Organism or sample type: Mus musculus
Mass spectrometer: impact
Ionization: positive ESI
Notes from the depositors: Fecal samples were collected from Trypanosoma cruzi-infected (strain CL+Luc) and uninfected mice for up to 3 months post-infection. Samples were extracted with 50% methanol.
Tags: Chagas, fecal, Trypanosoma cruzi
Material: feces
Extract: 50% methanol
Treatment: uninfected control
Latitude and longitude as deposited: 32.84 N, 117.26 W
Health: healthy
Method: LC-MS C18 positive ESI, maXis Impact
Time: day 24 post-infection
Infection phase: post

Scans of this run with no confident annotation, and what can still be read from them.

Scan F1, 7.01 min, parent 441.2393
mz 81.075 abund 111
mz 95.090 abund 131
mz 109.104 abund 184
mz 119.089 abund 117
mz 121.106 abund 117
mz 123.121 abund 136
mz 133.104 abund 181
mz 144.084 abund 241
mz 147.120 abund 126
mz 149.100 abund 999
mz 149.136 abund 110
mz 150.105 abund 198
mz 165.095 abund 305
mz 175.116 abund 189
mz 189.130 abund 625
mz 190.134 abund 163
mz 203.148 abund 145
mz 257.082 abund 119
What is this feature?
Formula: undetermined. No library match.

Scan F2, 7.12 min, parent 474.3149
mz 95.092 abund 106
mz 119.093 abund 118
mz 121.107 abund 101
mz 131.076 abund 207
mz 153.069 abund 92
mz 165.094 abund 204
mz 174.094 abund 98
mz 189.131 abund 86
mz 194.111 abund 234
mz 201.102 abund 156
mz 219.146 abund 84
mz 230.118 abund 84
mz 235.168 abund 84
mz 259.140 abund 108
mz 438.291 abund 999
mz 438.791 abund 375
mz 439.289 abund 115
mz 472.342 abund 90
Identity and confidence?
Formula: undetermined. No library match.

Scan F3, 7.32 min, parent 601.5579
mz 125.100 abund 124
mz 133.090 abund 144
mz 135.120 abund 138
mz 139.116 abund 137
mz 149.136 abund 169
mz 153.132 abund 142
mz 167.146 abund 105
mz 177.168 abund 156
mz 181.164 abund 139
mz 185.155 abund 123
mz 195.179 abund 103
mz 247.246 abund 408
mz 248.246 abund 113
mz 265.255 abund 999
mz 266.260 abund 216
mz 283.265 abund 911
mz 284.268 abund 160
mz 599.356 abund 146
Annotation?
Formula: undetermined. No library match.

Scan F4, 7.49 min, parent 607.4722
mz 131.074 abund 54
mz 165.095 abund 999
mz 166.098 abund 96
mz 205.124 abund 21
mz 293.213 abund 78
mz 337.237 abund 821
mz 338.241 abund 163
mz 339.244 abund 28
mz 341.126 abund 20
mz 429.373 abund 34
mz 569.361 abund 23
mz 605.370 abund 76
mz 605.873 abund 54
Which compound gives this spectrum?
Best ion formula, uncertain: C38H64NaO4+. This ion alone may not settle the call.

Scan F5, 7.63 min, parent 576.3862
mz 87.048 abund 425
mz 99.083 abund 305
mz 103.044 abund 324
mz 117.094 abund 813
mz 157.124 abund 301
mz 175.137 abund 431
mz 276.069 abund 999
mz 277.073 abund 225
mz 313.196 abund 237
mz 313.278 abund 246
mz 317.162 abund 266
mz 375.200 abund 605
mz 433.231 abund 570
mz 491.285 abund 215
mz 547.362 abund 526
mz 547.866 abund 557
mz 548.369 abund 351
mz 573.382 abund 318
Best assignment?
Formula: undetermined. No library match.

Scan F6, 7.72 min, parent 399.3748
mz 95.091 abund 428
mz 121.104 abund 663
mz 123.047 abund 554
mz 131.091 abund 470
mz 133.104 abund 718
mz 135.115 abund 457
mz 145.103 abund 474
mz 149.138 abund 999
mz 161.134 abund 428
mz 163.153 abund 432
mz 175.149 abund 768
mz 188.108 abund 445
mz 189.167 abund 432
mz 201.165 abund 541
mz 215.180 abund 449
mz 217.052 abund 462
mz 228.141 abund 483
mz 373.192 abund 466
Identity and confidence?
Best ion formula, uncertain: C27H47N2+. This scan alone may not settle the call.

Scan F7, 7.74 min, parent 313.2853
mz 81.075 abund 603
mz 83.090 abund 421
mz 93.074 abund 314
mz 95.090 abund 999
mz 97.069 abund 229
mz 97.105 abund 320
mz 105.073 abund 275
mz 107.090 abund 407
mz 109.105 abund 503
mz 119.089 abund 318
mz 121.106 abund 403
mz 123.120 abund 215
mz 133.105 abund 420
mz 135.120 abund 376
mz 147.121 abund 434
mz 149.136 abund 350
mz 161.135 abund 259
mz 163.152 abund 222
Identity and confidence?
Best ion formula, uncertain: C18H37N2O2+. This scan alone may not settle the call. Some main peaks are unassigned, so the spectrum may be mixed.

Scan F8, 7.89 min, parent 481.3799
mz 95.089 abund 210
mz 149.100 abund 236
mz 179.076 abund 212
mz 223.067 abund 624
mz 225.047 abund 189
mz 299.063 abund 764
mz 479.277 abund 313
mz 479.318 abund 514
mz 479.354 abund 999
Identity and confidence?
Reads as siloxane background ion. This scan alone may not settle the call. Confidence 0.89.

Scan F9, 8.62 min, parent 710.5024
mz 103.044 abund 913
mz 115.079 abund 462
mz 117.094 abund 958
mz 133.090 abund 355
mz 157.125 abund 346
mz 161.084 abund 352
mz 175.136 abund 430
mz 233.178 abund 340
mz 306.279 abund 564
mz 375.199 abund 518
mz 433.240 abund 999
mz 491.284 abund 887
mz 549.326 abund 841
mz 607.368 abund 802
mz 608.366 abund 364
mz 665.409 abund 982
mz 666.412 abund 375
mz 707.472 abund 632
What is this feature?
Formula: undetermined. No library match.

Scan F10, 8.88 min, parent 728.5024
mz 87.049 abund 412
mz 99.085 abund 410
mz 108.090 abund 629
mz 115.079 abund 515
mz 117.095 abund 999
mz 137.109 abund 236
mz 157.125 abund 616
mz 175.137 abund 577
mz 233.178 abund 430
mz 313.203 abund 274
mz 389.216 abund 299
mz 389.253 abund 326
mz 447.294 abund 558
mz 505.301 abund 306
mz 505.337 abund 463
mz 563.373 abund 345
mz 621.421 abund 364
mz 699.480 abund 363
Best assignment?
Formula: undetermined. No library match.

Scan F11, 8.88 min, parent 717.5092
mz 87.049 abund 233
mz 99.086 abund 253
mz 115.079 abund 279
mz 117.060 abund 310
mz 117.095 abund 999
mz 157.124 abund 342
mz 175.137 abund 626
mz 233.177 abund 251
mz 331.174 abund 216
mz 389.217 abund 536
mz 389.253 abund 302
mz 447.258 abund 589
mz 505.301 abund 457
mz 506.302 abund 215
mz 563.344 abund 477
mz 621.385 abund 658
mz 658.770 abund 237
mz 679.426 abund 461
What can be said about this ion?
Formula: undetermined. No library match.

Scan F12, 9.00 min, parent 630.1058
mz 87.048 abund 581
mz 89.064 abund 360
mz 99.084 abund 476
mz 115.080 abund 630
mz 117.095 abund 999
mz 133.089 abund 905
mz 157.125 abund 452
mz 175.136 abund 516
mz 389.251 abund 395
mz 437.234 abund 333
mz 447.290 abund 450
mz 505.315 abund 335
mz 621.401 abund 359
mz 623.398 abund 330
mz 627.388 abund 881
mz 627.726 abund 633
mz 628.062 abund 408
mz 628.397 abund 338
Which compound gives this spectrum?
Reads as siloxane background ion. This scan alone may not settle the call. Confidence 0.93.

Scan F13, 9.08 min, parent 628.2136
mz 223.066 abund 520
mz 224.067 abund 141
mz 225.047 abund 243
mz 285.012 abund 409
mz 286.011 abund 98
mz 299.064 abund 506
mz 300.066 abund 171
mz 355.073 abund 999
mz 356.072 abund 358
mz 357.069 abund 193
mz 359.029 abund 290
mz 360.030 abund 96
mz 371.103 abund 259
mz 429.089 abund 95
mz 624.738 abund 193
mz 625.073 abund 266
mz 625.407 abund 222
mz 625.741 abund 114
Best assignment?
Reads as siloxane background ion. Confidence 0.95.

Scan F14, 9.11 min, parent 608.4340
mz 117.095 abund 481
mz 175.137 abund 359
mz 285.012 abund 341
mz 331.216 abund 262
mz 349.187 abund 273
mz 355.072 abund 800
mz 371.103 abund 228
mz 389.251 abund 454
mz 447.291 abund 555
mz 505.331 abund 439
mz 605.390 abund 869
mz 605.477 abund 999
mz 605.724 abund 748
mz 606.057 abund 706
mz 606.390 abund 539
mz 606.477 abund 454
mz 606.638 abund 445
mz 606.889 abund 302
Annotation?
Formula: undetermined. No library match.

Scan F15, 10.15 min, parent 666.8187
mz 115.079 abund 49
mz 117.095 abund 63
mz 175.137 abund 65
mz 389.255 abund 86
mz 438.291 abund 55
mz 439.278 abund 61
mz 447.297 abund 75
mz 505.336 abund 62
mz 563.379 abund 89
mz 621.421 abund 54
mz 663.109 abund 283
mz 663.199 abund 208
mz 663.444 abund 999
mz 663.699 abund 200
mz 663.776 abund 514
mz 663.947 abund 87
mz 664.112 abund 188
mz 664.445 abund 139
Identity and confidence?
Reads as inorganic or metal-containing ion. This scan alone may not settle the call. Confidence 0.59.

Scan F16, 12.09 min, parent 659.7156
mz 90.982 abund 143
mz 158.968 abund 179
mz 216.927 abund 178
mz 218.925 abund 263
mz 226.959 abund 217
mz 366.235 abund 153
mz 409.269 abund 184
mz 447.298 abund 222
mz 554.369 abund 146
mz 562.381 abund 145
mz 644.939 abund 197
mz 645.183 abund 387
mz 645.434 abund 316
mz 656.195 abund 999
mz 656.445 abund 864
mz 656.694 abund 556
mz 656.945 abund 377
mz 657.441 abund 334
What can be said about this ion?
Reads as inorganic or metal-containing ion. This scan alone may not settle the call. Confidence 0.68.

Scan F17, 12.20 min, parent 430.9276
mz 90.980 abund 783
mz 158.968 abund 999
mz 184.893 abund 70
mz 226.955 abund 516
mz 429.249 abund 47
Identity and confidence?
Reads as inorganic or metal-containing ion. Confidence 0.80.

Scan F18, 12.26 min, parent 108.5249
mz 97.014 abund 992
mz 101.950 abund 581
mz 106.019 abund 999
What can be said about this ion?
Reads as inorganic or metal-containing ion. This scan alone may not settle the call. Confidence 0.75.

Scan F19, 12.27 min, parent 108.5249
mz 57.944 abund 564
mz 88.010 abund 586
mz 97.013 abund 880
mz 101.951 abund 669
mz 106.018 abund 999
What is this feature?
Reads as inorganic or metal-containing ion. This scan alone may not settle the call. Confidence 0.75.

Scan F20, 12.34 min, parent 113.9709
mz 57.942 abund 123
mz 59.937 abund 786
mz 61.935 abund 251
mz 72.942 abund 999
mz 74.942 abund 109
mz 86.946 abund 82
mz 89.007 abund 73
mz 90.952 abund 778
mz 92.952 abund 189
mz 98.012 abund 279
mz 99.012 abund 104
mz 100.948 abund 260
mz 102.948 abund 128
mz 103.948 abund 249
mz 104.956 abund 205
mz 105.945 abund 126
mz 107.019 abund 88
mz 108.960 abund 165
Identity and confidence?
Reads as inorganic or metal-containing ion. Confidence 0.80.

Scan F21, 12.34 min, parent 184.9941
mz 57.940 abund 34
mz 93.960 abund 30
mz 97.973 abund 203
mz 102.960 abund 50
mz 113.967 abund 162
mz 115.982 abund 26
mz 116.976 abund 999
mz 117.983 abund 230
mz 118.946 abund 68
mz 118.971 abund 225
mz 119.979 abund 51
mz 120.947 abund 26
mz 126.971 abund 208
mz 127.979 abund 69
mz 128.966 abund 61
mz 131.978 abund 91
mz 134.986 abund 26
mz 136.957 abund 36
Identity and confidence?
Reads as inorganic or metal-containing ion. Confidence 0.80.

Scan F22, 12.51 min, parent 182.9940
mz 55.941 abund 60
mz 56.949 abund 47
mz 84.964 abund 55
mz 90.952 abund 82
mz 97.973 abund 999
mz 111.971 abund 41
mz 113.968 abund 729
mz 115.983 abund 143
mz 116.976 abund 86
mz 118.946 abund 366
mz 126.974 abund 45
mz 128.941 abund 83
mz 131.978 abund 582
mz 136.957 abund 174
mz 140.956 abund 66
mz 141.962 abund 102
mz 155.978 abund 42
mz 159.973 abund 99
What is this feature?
Reads as inorganic or metal-containing ion. Confidence 0.80.
